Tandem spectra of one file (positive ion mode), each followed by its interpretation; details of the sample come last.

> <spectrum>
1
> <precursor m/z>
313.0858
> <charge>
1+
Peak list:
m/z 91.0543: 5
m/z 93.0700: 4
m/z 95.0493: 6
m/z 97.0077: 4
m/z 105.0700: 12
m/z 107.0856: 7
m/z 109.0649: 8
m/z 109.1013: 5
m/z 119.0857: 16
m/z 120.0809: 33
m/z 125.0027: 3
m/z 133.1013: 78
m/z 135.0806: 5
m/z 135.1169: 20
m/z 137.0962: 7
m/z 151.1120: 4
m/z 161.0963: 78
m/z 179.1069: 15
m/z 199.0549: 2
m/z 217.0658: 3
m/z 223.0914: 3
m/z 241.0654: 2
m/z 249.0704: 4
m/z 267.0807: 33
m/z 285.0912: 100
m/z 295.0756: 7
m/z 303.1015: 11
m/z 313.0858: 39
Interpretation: By mass alone: 137.0962 C9H13O+, 135.1169 C10H15+, 133.1013 C10H13+, 120.0809 C8H10N+, 119.0857 C9H11+, 109.1013 C8H13+, 109.0649 C7H9O+, 107.0856 C8H11+, 105.0700 C8H9+, 95.0493 C6H7O+, 91.0543 C7H7+. Commonly read as 120.0809 (phenylalanine immonium), though other structures fit. Retention time: 4.5 min.

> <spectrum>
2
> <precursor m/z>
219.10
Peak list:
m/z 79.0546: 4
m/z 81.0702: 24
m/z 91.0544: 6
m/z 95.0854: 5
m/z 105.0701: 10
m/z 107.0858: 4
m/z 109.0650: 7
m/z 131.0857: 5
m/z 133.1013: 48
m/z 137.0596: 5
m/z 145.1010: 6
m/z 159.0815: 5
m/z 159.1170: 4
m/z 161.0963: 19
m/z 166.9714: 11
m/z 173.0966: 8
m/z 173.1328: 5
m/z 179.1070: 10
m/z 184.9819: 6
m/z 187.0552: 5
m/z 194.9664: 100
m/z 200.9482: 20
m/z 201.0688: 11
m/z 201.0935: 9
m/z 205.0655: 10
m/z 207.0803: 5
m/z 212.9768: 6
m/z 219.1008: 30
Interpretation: By mass alone: 145.1010 C11H13+, 133.1013 C10H13+, 131.0857 C10H11+, 109.0650 C7H9O+, 105.0701 C8H9+, 91.0544 C7H7+, 81.0702 C6H9+. Retention time: 4.5 min.

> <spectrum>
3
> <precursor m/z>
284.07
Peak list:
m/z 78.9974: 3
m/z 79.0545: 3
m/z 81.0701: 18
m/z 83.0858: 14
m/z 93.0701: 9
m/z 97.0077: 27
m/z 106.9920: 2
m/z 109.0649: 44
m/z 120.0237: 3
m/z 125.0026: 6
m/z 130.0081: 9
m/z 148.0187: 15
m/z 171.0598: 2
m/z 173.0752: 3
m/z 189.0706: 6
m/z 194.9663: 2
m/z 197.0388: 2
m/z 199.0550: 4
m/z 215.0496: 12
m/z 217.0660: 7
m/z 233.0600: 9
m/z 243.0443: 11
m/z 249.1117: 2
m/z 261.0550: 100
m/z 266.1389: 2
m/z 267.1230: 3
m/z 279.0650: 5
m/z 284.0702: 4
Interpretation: By mass alone: 109.0649 C7H9O+, 93.0701 C7H9+, 83.0858 C6H11+, 81.0701 C6H9+. Retention time: 4.6 min.

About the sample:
Organism listed for the study: Pseudonitzschia
Mass spectrometer: Q-Exactive
Setting: coastal seawater site
Material: coastal seawater dissolved organic matter
Extract: unfiltered
Project: Pseudonitzschia Metabolomes
MassIVE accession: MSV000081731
